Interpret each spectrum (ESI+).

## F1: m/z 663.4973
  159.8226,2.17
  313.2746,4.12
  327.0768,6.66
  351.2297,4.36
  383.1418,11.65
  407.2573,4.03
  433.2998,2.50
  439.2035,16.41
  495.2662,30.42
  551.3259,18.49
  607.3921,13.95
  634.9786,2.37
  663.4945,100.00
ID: Tentative composition C41H68NaO5+. This ion alone may not settle the call. Retention time: 702 s.

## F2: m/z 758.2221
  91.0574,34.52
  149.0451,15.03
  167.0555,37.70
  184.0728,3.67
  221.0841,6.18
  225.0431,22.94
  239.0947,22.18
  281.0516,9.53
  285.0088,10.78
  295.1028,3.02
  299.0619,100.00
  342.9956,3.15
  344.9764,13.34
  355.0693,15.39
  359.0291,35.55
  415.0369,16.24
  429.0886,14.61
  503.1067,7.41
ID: Reads as siloxane background ion. Retention time: 647 s.

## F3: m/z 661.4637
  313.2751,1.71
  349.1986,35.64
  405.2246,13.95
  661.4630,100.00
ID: Tentatively CCCCCC(O)C=CC1C(O)CC(O)C1CC=CCC(=O)OC(CO)COC(=O)CCCCCCCCCCCCC(C)C or a related isomer (C37H66O8, [M+Na]+). Retention time: 605 s.
Annotated peaks: m/z 661.4630 precursor; m/z 405.2246 C21H34NaO6+; m/z 349.1986 C18H30NaO5+; m/z 313.2751 C19H37O3+
Possible structures for C37H66O8 [M+Na]+ (probability): CCCCCC(O)C=CC1C(O)CC(O)C1CC=CCC(=O)OCC(O)COC(=O)CCCCCCCCCCCCC(C)C, p=0.16; CCCCCCCCCCCCCCCC(=O)OCC(O)COC(=O)CC=CCC1C(O)CC(O)C1C=CC(O)CCCCC, p=0.09; CCCCCC(O)C=CC1C(O)CC(O)C1CC=CCC(=O)OC(CO)COC(=O)CCCCCCCCCCCCC(C)C, p=0.03; CCCCCCCCCCCCCCCC(=O)OCC(CO)OC(=O)CC=CCC1C(O)CC(O)C1C=CC(O)CCCCC, p=0.03; not listed, p=0.69

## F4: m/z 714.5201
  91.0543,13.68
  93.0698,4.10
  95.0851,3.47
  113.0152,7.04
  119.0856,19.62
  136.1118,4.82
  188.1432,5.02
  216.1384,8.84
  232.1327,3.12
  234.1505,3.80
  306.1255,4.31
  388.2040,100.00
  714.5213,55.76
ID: Low-mass fragments fit 119.0856 C9H11+, 91.0543 C7H7+. No formula scored well. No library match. Retention time: 659 s.

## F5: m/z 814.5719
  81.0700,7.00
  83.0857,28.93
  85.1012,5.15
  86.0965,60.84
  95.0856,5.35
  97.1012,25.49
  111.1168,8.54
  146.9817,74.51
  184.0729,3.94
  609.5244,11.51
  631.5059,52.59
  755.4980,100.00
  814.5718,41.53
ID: Likely the lipid PC O-38:6 (C46H82NO7P, [M+Na]+). Retention time: 579 s.
Annotated peaks: m/z 814.5718 precursor; m/z 755.4980 C43H73NaO7P+ loss of C3H9N; m/z 146.9817 C2H5NaO4P+; m/z 111.1168 C8H15+; m/z 97.1012 C7H13+; m/z 95.0856 C7H11+; m/z 86.0965 C5H12N+; m/z 85.1012 C6H13+; m/z 83.0857 C6H11+; m/z 81.0700 C6H9+

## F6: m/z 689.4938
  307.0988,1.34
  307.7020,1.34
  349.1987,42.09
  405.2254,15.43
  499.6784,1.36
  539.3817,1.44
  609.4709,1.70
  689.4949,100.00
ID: Tentative composition C39H70NaO8+. Retention time: 638 s.
Annotated peaks: m/z 689.4949 precursor; m/z 405.2254 C21H34NaO6+

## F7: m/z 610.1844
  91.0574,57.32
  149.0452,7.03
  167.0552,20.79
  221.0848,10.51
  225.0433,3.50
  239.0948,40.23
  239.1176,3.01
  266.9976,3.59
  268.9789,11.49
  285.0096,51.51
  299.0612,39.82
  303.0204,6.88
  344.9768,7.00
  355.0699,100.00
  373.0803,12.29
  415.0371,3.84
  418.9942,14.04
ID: Reads as siloxane background ion. Retention time: 690 s.

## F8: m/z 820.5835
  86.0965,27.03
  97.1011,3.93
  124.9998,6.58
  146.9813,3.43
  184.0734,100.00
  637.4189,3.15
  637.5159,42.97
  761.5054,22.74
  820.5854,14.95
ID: Likely formula C47H82NO8P ([M+H]+, ion C47H83NO8P+). Class: Glycerophospholipids. A better scan would help confirm this. Retention time: 602 s.
Annotated peaks: m/z 820.5854 precursor; m/z 124.9998 C2H6O4P+; m/z 86.0965 C5H12N+

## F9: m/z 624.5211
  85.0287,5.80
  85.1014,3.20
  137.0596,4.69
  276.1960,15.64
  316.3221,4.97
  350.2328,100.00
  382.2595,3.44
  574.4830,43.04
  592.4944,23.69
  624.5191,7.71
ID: Tentative composition C37H70NO6+. Much of the strong signal is not assigned to this ion. Retention time: 585 s.

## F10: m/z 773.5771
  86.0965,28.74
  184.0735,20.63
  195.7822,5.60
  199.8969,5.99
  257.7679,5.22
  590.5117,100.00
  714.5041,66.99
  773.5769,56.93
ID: Losses from the precursor: C3H9N to 714.5041. Low-mass fragments fit 86.0965 C5H12N+. No formula scored well. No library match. Retention time: 589 s.

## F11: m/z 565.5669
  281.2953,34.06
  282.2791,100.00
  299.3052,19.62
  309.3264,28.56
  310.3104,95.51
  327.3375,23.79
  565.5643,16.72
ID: Likely N-[2-(hexadecanoylamino)ethyl]octadecanamide, CCCCCCCCCCCCCCCCCC(=O)NCCNC(=O)CCCCCCCCCCCCCCC or a close isomer (C36H72N2O2, [M+H]+). Retention time: 659 s.
Annotated peaks: m/z 565.5643 precursor; m/z 327.3375 C20H43N2O+; m/z 310.3104 C20H40NO+; m/z 309.3264 C20H41N2+; m/z 299.3052 C18H39N2O+; m/z 282.2791 C18H36NO+; m/z 281.2953 C18H37N2+
Possible structures for C36H72N2O2 [M+H]+ (probability): N-[2-(hexadecanoylamino)ethyl]octadecanamide, CCCCCCCCCCCCCCCCCC(=O)NCCNC(=O)CCCCCCCCCCCCCCC, p=0.73; not listed, p=0.27

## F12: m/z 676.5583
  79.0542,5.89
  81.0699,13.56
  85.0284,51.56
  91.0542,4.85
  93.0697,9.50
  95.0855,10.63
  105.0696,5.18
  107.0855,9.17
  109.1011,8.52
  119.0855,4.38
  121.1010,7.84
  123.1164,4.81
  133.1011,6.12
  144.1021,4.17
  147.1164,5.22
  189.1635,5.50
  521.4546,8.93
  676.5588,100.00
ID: Low-mass fragments fit 147.1164 C11H15+, 133.1011 C10H13+, 123.1164 C9H15+, 121.1010 C9H13+, 119.0855 C9H11+, 109.1011 C8H13+, 107.0855 C8H11+, 105.0696 C8H9+, 95.0855 C7H11+, 93.0697 C7H9+, 91.0542 C7H7+, 85.0284 C4H5O2+, 81.0699 C6H9+, 79.0542 C6H7+. No formula scored well. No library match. Retention time: 615 s.

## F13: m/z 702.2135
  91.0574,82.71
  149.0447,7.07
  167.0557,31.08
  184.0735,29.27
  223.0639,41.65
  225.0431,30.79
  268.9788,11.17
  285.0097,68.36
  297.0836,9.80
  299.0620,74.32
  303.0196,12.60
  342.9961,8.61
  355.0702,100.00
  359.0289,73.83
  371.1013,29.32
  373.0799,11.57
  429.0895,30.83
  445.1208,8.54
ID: Reads as siloxane background ion. Retention time: 574 s.

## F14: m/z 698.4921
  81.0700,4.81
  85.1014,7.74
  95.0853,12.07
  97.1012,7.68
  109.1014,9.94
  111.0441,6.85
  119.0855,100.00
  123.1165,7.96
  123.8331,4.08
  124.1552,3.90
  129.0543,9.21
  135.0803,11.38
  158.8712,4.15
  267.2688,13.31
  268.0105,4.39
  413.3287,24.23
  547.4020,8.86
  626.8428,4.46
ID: Low-mass fragments fit 123.1165 C9H15+, 119.0855 C9H11+, 109.1014 C8H13+, 97.1012 C7H13+, 95.0853 C7H11+, 85.1014 C6H13+. No formula scored well. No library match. Retention time: 636 s.

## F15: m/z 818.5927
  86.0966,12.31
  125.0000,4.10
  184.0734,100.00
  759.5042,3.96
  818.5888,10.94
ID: Likely the lipid PC 36:2;O2 (C44H84NO10P, [M+H]+). Retention time: 578 s.
Annotated peaks: m/z 818.5888 precursor; m/z 125.0000 C2H6O4P+; m/z 86.0966 C5H12N+

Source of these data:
Sample origin: Tunicata
Instrument: 6545 Q-TOF LC/MS
Preparation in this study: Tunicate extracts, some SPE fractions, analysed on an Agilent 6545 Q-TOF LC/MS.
Material: tunicate
Method: Agilent 6545 Q-TOF LC/MS
Dataset: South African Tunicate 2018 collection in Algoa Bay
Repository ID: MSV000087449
